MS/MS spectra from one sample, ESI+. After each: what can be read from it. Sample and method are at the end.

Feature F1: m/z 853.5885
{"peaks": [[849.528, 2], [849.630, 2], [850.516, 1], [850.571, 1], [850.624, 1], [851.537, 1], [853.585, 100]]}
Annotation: Ion formula probably C42H86NaO15+. This ion alone may not settle the call. Retention 6.8 min.

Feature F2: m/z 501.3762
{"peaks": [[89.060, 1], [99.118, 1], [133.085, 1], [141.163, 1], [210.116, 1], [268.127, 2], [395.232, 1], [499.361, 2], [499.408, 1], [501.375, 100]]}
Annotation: Ion formula probably C26H54NaO7+. This scan alone may not settle the call. Retention 6.8 min.

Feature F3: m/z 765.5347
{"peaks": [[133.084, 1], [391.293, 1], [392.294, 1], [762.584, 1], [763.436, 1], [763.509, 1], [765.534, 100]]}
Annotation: Ion formula probably C38H78NaO13+. This ion alone may not settle the call. Retention 6.8 min.

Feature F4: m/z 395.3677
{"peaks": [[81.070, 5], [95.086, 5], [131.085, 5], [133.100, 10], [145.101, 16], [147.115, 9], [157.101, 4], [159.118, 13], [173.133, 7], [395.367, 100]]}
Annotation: Ion formula probably C29H47+. Likely class: Steroids and steroid derivatives. Confidence 0.88. Retention 6.9 min.
Peak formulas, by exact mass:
  81.070 = C6H9+
  95.086 = C7H11+
  131.085 = C10H11+
  133.100 = C10H13+
  145.101 = C11H13+
  157.101 = C12H13+
  173.133 = C13H17+
  395.367 = C29H47+ precursor
Ranked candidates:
  0.19 Ikshusterol, CCC(CCC(C)C1CCC2C3C(O)C=C4CC(O)CCC4(C)C3CCC12C)C(C)C as [M+H-2H2O]+
  0.04 Stigmast-4-ene-3,6-diol, CCC(CCC(C)C1CCC2C3CC(O)C4=CC(O)CCC4(C)C3CCC12C)C(C)C as [M+H-2H2O]+
  0.04 CCC(CCC(C)C1CCC2C3C=CC4=CC=CCC4(C)C3CCC12C)C(C)C as [M+H]+
  0.73 other

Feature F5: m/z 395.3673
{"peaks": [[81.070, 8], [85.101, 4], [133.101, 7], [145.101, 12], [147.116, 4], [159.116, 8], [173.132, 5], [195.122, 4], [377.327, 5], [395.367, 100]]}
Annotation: Ion formula probably C29H47+. Likely class: Steroids and steroid derivatives. Confidence 0.88. Retention 6.9 min.
Peak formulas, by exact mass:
  81.070 = C6H9+
  85.101 = C6H13+
  133.101 = C10H13+
  145.101 = C11H13+
  147.116 = C11H15+
  159.116 = C12H15+
  173.132 = C13H17+
  395.367 = C29H47+ precursor
Ranked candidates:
  0.19 Ikshusterol, CCC(CCC(C)C1CCC2C3C(O)C=C4CC(O)CCC4(C)C3CCC12C)C(C)C as [M+H-2H2O]+
  0.04 Stigmast-4-ene-3,6-diol, CCC(CCC(C)C1CCC2C3CC(O)C4=CC(O)CCC4(C)C3CCC12C)C(C)C as [M+H-2H2O]+
  0.04 CCC(CCC(C)C1CCC2C3C=CC4=CC=CCC4(C)C3CCC12C)C(C)C as [M+H]+
  0.73 other

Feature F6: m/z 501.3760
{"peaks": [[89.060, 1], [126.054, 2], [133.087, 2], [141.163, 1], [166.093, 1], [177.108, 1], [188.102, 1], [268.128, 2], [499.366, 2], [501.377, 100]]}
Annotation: Ion formula probably C26H54NaO7+. This scan alone may not settle the call. Retention 6.8 min.

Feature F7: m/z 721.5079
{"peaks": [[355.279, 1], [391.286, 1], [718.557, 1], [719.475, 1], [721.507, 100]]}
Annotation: Ion formula probably C36H74NaO12+. This ion alone may not settle the call. Retention 6.8 min.

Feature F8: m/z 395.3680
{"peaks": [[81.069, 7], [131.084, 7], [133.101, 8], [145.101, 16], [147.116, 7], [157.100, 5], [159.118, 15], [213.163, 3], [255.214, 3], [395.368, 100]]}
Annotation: Ion formula probably C29H47+. This scan alone may not settle the call. Confidence 0.87. Retention 6.9 min.
Peak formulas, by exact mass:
  81.069 = C6H9+
  131.084 = C10H11+
  133.101 = C10H13+
  145.101 = C11H13+
  147.116 = C11H15+
  157.100 = C12H13+
  213.163 = C16H21+
  395.368 = C29H47+ precursor
